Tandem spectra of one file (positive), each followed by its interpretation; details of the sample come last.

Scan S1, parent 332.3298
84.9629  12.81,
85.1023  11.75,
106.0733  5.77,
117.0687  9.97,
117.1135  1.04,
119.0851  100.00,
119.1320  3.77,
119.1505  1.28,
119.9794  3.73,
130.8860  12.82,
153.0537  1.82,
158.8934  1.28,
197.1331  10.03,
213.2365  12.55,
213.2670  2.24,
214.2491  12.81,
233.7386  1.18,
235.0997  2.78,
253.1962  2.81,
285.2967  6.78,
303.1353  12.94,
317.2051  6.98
Ion formula probably C23H42N+. Retention 18.4 min.
Candidates for C23H42N [M]+, with the chance of each: dodecyl-[(4-ethylphenyl)methyl]-dimethylazanium, CCCCCCCCCCCC[N+](C)(C)Cc1ccc(CC)cc1 0.14; something else 0.86
Annotated peaks: 119.0851 C9H11+

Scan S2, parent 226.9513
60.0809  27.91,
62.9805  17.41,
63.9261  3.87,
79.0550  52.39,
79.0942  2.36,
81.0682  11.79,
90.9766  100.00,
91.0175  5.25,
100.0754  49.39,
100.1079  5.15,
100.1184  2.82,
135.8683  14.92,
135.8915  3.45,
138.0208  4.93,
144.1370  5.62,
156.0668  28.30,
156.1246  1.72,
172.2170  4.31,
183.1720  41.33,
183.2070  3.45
Likely inorganic or metal-containing ion. This scan alone may not settle the call. Retention 18.4 min.

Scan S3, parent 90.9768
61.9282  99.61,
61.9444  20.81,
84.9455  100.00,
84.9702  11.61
Likely inorganic or metal-containing ion. Retention 18.4 min.

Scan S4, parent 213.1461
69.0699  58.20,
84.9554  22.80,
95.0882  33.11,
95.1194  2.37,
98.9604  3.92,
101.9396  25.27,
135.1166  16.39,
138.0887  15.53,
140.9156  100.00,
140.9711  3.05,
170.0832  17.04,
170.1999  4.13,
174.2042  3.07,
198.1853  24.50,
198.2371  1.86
No annotation. Retention 18.4 min.

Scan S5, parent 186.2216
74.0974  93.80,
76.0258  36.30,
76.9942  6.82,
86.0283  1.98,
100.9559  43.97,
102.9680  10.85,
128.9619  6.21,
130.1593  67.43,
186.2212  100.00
The ion is C12H28N+. This scan alone may not settle the call. Retention 18.5 min.

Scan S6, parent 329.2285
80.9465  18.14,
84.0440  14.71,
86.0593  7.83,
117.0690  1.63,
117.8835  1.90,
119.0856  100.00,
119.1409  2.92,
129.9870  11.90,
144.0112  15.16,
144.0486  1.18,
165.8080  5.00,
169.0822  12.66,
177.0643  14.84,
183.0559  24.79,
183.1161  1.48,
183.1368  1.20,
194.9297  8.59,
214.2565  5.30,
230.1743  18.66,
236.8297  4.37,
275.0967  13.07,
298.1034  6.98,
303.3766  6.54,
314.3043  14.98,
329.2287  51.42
Low-mass fragments fit 119.0856 C9H11+, 86.0593 C4H8NO+, 84.0440 C4H6NO+. Retention 18.5 min.

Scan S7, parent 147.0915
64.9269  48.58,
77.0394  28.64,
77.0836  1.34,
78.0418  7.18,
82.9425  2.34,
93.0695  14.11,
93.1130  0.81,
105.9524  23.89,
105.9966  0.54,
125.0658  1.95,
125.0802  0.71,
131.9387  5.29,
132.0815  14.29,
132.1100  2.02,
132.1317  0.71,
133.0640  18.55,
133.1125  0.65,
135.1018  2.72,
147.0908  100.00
Ion formula probably C9H11N2+. Retention 18.5 min.

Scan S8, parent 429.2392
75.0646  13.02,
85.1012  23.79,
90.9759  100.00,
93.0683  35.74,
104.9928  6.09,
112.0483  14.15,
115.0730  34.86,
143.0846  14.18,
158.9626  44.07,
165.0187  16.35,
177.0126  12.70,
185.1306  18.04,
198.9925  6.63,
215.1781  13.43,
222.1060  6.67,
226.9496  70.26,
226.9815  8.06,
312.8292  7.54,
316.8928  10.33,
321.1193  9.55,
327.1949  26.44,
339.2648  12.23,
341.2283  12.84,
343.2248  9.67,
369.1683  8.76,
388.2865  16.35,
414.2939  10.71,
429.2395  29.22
Low-mass fragments fit 143.0846 C11H11+, 85.1012 C6H13+. Retention 18.5 min.

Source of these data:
Source: Homo sapiens
Acquired on: 6540 Q-TOF LC/MS
Sample metadata: time: 16 h; material: MAIT cells (CD161+ TCR Va7.2+), intracellular extract; treatment: IL-12/IL-18 plus anti-CD3/CD28
Title: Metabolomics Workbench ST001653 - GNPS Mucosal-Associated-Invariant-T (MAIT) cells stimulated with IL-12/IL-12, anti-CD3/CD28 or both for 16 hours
